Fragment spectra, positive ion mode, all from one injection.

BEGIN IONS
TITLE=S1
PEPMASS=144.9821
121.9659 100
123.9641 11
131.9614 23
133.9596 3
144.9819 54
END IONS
Likely inorganic or metal-containing ion. (p = 0.80). Elutes at 14.4 min.

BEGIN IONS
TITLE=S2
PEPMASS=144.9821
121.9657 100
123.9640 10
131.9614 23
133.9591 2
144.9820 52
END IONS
Likely inorganic or metal-containing ion. (p = 0.80). Elutes at 14.4 min.

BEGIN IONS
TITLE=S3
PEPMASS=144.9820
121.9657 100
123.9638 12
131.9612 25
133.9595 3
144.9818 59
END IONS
Likely inorganic or metal-containing ion. (p = 0.80). Elutes at 14.4 min.

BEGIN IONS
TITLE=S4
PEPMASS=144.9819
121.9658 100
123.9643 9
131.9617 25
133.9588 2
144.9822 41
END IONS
Likely inorganic or metal-containing ion. (p = 0.80). Elutes at 14.4 min.

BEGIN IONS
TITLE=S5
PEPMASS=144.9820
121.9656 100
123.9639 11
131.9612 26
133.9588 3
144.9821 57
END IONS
Likely inorganic or metal-containing ion. (p = 0.80). Elutes at 14.4 min.

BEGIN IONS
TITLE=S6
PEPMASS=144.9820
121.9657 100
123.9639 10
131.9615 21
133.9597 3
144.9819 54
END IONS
Likely inorganic or metal-containing ion. (p = 0.80). Elutes at 14.4 min.

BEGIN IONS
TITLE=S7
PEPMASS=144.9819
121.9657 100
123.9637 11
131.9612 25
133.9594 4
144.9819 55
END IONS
Likely inorganic or metal-containing ion. (p = 0.80). Elutes at 14.4 min.

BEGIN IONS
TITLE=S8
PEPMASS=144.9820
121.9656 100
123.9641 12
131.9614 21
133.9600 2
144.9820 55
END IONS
Likely inorganic or metal-containing ion. (p = 0.80). Elutes at 14.4 min.

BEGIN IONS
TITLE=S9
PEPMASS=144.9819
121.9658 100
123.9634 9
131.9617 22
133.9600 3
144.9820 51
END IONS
Likely inorganic or metal-containing ion. (p = 0.80). Elutes at 14.5 min.

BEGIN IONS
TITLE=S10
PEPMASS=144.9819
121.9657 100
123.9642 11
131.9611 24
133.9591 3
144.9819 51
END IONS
Likely inorganic or metal-containing ion. (p = 0.80). Elutes at 14.5 min.

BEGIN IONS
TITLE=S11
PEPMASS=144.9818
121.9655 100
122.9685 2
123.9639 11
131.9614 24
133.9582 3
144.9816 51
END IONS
Likely inorganic or metal-containing ion. (p = 0.80). Elutes at 14.5 min.

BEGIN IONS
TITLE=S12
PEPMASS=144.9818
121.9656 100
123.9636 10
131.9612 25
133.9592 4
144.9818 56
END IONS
Likely inorganic or metal-containing ion. (p = 0.80). Elutes at 14.5 min.

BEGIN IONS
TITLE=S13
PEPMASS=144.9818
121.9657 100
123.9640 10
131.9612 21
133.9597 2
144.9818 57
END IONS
Likely inorganic or metal-containing ion. (p = 0.80). Elutes at 14.5 min.

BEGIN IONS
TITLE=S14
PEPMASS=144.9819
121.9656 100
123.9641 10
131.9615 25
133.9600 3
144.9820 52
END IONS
Likely inorganic or metal-containing ion. (p = 0.80). Elutes at 14.5 min.

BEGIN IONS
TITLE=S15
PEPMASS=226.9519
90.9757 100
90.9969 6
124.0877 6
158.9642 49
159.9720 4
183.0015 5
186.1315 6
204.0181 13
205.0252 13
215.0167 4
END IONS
Likely salt cluster ion: C3HO4F3Na3+. This scan alone may not settle the call. (p = 0.95). Elutes at 14.6 min.

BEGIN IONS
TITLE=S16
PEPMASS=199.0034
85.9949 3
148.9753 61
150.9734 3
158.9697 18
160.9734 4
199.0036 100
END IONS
Likely inorganic or metal-containing ion. (p = 0.80). Elutes at 14.6 min.

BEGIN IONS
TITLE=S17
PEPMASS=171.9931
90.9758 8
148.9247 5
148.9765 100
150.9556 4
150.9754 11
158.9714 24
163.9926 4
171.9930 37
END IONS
Likely inorganic or metal-containing ion. (p = 0.80). Elutes at 14.6 min.

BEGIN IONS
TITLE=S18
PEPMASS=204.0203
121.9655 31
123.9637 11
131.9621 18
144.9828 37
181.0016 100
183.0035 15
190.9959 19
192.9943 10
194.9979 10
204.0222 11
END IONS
Likely iron adduct ion: FeC5H12N2O3+. (p = 0.84). Elutes at 14.6 min.

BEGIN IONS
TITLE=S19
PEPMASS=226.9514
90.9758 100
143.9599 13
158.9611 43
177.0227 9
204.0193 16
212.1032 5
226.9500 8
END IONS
Likely salt cluster ion: C3HO4F3Na3+. (p = 0.97). Elutes at 14.6 min.

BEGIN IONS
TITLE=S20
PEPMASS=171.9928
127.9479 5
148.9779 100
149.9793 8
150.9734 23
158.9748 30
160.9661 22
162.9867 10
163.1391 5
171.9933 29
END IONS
Likely inorganic or metal-containing ion. (p = 0.80). Elutes at 14.6 min.

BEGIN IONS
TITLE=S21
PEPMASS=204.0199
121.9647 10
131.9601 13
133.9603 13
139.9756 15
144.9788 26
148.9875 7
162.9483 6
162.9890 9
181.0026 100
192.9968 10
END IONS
Likely metal adduct ion. (p = 0.72). Elutes at 14.6 min.

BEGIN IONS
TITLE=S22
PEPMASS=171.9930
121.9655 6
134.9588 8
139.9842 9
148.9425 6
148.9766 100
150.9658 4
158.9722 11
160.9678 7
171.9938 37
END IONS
Likely inorganic or metal-containing ion. (p = 0.80). Elutes at 14.6 min.

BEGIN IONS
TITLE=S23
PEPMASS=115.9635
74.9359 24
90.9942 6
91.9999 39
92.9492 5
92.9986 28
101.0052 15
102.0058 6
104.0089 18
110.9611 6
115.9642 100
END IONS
Likely inorganic or metal-containing ion. This scan alone may not settle the call. (p = 0.76). Elutes at 14.7 min.

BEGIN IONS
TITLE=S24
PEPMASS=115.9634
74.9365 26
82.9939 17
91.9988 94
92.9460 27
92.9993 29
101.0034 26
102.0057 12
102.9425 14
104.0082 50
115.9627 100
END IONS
Likely inorganic or metal-containing ion. This scan alone may not settle the call. (p = 0.77). Elutes at 14.7 min.

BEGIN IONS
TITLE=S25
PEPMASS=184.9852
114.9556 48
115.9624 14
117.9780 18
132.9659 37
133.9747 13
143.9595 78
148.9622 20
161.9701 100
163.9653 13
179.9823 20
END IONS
Likely inorganic or metal-containing ion. (p = 0.80). Elutes at 14.7 min.

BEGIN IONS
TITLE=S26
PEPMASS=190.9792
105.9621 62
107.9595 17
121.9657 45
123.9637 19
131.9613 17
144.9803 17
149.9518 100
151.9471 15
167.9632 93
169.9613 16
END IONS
Likely inorganic or metal-containing ion. (p = 0.80). Elutes at 14.7 min.

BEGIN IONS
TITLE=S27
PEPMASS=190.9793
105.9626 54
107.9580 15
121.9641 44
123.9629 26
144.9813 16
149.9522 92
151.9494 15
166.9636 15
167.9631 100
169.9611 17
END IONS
Likely inorganic or metal-containing ion. (p = 0.80). Elutes at 14.7 min.

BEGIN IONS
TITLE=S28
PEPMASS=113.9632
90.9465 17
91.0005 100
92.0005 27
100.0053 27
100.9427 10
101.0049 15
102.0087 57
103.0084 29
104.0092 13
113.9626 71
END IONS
Likely iron adduct ion: FeC2H4NO+. This scan alone may not settle the call. (p = 0.94). Elutes at 14.7 min.

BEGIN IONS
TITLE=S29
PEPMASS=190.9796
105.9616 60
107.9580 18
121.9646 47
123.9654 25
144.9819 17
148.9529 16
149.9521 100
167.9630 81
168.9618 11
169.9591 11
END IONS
Likely inorganic or metal-containing ion. (p = 0.80). Elutes at 14.7 min.

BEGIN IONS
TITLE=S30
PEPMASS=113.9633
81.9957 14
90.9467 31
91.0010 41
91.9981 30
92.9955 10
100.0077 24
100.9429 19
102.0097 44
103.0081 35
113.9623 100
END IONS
Likely iron adduct ion: FeC2H4NO+. This scan alone may not settle the call. (p = 0.94). Elutes at 14.7 min.

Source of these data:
Acquired on: maXis 4G
Run type: blank
Project: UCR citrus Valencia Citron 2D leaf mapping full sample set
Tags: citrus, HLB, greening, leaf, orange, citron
